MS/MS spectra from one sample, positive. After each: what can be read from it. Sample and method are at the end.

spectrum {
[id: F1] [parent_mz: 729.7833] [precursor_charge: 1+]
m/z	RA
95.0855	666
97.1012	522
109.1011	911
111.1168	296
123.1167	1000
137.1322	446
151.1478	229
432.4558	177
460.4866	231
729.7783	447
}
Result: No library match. Ranked ion formulas (unconfirmed): C51H101O+ 0.60. If right, neutral C51H100O, [M+H]+. Under C51H101O+: fragments: 151.1478 C11H19+, 137.1322 C10H17+, 123.1167 C9H15+, 111.1168 C8H15+, 109.1011 C8H13+, 97.1012 C7H13+, 95.0855 C7H11+. Eluted at 72.4 min.

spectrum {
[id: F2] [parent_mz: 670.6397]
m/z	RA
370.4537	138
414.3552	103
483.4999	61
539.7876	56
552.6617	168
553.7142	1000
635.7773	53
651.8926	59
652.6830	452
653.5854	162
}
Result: Likely inorganic or metal-containing ion. This scan alone may not settle the call. Eluted at 72.6 min.

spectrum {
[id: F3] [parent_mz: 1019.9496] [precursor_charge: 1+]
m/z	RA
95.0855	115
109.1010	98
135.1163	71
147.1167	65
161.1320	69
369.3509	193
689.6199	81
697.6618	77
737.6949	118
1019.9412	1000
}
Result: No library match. No formula scored well. Fragments with one fitting formula: 161.1320 C12H17+, 147.1167 C11H15+, 135.1163 C10H15+, 109.1010 C8H13+, 95.0855 C7H11+. Eluted at 72.7 min.

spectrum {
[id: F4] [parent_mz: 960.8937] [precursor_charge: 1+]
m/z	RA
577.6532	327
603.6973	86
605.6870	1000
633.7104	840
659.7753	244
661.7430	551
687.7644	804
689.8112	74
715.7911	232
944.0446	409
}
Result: Tentative composition C61H118NO6+. Eluted at 72.7 min.

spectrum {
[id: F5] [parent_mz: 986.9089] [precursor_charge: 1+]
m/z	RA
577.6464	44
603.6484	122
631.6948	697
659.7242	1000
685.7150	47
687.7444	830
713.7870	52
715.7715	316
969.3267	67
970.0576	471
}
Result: Tentative composition C63H120NO6+. Eluted at 72.7 min.

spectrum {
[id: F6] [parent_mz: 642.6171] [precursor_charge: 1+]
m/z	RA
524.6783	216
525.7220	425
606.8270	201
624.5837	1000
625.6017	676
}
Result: Tentatively Cholesteryl palmitate, CCCCCCCCCCCCCCCC(=O)OC1CCC2(C)C(=CCC3C2CCC2(C)C(C(C)CCCC(C)C)CCC32)C1 or a related isomer (C43H76O2, [M+NH4]+). Eluted at 72.8 min.

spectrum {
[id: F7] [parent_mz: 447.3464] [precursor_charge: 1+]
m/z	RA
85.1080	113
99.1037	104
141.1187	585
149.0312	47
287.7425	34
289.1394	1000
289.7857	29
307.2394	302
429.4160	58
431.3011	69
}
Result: Tentative composition C28H47O4+. This scan alone may not settle the call. Some main peaks are unassigned, so the spectrum may be mixed. Eluted at 72.8 min.

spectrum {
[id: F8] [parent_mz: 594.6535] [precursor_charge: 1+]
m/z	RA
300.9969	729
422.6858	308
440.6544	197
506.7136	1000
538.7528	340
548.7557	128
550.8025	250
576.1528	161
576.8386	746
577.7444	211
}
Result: The ion is C40H84NO+. This scan alone may not settle the call. Eluted at 72.9 min.

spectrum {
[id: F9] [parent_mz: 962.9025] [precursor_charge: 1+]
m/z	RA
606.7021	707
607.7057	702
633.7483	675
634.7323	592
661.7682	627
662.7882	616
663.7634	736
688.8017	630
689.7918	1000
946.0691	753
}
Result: Tentative composition C61H118NO6+. What was isolated is the M+2 isotope of that ion. Eluted at 72.9 min.

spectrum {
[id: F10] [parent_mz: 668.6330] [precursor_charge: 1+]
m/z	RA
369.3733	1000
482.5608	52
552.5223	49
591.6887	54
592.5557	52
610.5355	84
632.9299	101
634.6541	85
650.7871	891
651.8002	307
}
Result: Tentative composition C45H82NO2+. Eluted at 73.0 min.

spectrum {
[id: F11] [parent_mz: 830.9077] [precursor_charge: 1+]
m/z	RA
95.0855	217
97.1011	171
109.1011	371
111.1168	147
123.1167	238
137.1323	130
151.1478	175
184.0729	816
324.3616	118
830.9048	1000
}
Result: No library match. No formula scored well. Fragments with one fitting formula: 151.1478 C11H19+, 137.1323 C10H17+, 123.1167 C9H15+, 111.1168 C8H15+, 109.1011 C8H13+, 97.1011 C7H13+, 95.0855 C7H11+. Eluted at 73.1 min.

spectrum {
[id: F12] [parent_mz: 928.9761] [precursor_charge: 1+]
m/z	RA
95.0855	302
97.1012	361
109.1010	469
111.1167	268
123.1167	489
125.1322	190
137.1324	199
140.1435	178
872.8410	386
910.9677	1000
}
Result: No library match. No formula scored well. Neutral losses: H2O to 910.9677. Fragments with one fitting formula: 140.1435 C9H18N+, 137.1324 C10H17+, 125.1322 C9H17+, 123.1167 C9H15+, 111.1167 C8H15+, 109.1010 C8H13+, 97.1012 C7H13+, 95.0855 C7H11+. Eluted at 73.1 min.

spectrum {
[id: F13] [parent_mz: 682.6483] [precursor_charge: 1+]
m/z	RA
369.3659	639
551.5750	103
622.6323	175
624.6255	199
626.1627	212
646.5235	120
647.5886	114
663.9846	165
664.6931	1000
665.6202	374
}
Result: Tentative composition C46H84NO2+. Eluted at 73.1 min.

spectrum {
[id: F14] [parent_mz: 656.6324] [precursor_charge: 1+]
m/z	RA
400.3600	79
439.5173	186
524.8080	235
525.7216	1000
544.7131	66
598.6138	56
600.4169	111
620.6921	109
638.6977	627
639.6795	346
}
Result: Tentative composition C44H82NO2+. This scan alone may not settle the call. Eluted at 73.2 min.

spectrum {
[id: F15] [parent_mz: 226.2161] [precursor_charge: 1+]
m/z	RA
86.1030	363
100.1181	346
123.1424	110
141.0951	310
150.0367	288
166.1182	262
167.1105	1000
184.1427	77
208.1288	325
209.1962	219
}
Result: Tentative composition C14H28NO+. This scan alone may not settle the call. Some main peaks are unassigned, so the spectrum may be mixed. Eluted at 73.2 min.

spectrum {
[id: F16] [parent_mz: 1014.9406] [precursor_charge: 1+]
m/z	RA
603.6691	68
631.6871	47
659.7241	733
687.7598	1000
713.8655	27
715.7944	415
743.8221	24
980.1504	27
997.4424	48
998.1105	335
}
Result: Tentative composition C65H124NO6+. This scan alone may not settle the call. Eluted at 73.3 min.

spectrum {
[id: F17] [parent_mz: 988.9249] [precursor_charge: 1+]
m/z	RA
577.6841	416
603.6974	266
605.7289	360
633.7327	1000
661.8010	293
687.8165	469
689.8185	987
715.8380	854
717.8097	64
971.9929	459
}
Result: The ion is C63H122NO6+. Eluted at 73.3 min.

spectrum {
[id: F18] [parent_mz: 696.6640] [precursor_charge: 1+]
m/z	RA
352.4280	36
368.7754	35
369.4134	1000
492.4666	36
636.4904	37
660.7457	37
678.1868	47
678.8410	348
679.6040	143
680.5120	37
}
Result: Tentative composition C47H86NO2+. This scan alone may not settle the call. Eluted at 73.5 min.

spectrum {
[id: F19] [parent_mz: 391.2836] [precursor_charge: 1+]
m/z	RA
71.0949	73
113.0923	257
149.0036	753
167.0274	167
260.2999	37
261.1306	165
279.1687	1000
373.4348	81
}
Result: Tentative composition C24H39O4+. This scan alone may not settle the call. Some main peaks are unassigned, so the spectrum may be mixed. Eluted at 73.6 min.

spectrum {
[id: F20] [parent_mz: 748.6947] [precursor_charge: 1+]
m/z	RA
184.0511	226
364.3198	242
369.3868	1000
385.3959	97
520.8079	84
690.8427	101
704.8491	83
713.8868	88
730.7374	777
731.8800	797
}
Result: Tentative composition C51H90NO2+. This scan alone may not settle the call. Eluted at 73.6 min.

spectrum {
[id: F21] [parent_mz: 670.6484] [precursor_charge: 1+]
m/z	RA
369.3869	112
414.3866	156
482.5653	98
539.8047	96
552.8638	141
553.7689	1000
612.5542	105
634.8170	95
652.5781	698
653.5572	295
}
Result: Tentative composition C45H84NO2+. Eluted at 73.6 min.

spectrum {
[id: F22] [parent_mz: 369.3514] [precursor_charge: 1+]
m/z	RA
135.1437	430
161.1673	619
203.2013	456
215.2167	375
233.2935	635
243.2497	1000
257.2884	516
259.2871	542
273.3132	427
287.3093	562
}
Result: The ion is C27H45+. This scan alone may not settle the call. Some main peaks are unassigned, so the spectrum may be mixed. Eluted at 73.7 min.

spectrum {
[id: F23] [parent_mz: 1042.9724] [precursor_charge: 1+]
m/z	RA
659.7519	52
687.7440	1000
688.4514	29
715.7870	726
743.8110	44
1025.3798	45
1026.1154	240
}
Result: Tentative composition C67H128NO6+. This scan alone may not settle the call. Eluted at 73.7 min.

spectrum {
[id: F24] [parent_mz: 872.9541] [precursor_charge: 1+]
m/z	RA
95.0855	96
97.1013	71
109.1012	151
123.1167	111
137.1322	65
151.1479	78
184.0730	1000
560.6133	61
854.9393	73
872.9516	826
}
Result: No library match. No formula scored well. Fragments with one fitting formula: 151.1479 C11H19+, 137.1322 C10H17+, 123.1167 C9H15+, 109.1012 C8H13+, 97.1013 C7H13+, 95.0855 C7H11+. Eluted at 73.7 min.

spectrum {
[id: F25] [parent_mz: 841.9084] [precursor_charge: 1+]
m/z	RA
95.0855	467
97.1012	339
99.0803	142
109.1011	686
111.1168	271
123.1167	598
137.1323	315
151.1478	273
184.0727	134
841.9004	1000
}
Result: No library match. No formula scored well. Fragments with one fitting formula: 151.1478 C11H19+, 137.1323 C10H17+, 123.1167 C9H15+, 111.1168 C8H15+, 109.1011 C8H13+, 97.1012 C7H13+, 95.0855 C7H11+. Eluted at 73.9 min.

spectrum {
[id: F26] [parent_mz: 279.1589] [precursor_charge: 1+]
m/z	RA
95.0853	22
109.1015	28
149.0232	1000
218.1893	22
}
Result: Tentatively Dibutyl phthalate, CCCCOC(=O)c1ccccc1C(=O)OCCCC or a related isomer (C16H22O4, [M+H]+). Eluted at 74.1 min.
Assigned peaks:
  149.0232 C8H5O3+
Candidates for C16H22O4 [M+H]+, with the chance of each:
  Dibutyl phthalate, CCCCOC(=O)c1ccccc1C(=O)OCCCC: 0.52
  Diisobutyl phthalate, CC(C)COC(=O)c1ccccc1C(=O)OCC(C)C: 0.07
  MEHP, CCCCC(CC)COC(=O)c1ccccc1C(=O)O: 0.05
  other: 0.36

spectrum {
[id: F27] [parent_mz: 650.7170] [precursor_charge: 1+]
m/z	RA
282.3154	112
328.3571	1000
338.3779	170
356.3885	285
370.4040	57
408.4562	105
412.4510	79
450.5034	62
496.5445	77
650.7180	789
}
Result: Tentative composition C44H92NO+. Eluted at 74.1 min.
Assigned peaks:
  282.3154 C19H40N+
  328.3571 C21H46NO+
  338.3779 C23H48N+
  356.3885 C23H50NO+
  370.4040 C24H52NO+
  408.4562 C28H58N+
  412.4510 C27H58NO+
  450.5034 C31H64N+
  496.5445 C33H70NO+
  650.7180 C44H92NO+ precursor

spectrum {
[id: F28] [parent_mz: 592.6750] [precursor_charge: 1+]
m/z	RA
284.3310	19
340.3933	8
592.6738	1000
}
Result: The ion is C41H86N+. This scan alone may not settle the call. Eluted at 74.1 min.
Assigned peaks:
  284.3310 C19H42N+
  340.3933 C23H50N+
  592.6738 C41H86N+ precursor
Candidates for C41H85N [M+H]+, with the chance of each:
  N-methyl-N-octadecyl-4-octyltetradecan-1-amine, CCCCCCCCCCCCCCCCCCN(C)CCCC(CCCCCCCC)CCCCCCCCCC: 0.07
  N-methyl-N-octadecyldocosan-1-amine, CCCCCCCCCCCCCCCCCCCCCCN(C)CCCCCCCCCCCCCCCCCC: 0.05
  other: 0.88

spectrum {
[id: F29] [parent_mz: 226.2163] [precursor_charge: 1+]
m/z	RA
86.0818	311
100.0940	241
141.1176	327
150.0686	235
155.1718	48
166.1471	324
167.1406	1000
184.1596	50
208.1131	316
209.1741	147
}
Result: Tentative composition C14H28NO+. This scan alone may not settle the call. Some main peaks are unassigned, so the spectrum may be mixed. Eluted at 74.2 min.

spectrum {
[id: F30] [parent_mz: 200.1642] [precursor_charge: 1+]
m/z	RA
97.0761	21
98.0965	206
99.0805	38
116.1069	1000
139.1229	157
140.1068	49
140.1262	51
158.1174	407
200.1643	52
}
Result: Likely formula C11H21NO2 ([M+H]+, ion C11H22NO2+). Eluted at 74.4 min.
Assigned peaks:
  98.0965 C6H12N+
  116.1069 C6H14NO+ loss of C5H8O
  140.1068 C8H14NO+ loss of C3H8O
  158.1174 C8H16NO2+ loss of C3H6
  200.1643 C11H22NO2+ precursor

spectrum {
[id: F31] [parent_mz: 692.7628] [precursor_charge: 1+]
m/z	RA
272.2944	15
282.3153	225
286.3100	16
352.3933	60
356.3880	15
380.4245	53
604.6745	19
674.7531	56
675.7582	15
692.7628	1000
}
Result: Likely inorganic or metal-containing ion. This scan alone may not settle the call. Eluted at 74.5 min.

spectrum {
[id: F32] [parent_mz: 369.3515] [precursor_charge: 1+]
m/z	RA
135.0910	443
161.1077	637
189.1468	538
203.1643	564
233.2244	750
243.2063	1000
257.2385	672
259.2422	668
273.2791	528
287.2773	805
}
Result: The ion is C27H45+. This scan alone may not settle the call. Some main peaks are unassigned, so the spectrum may be mixed. Eluted at 74.8 min.

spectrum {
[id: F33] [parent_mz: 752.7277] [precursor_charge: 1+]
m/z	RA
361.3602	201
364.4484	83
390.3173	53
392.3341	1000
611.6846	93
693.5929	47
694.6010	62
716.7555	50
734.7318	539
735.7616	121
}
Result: Tentative composition C51H94NO2+. Eluted at 74.9 min.

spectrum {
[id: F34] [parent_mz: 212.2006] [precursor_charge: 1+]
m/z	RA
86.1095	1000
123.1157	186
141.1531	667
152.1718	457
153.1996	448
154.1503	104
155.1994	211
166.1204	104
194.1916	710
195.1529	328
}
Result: Tentative composition C13H26NO+. Some main peaks are unassigned, so the spectrum may be mixed. Eluted at 75.2 min.

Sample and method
Species: Homo sapiens
Mass spectrometer: LTQ Orbitrap Velos
Time: 36 h
Method: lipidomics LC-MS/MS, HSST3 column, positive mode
Treatment: icMERS-CoV infection
Material: primary lung fibroblasts
Project: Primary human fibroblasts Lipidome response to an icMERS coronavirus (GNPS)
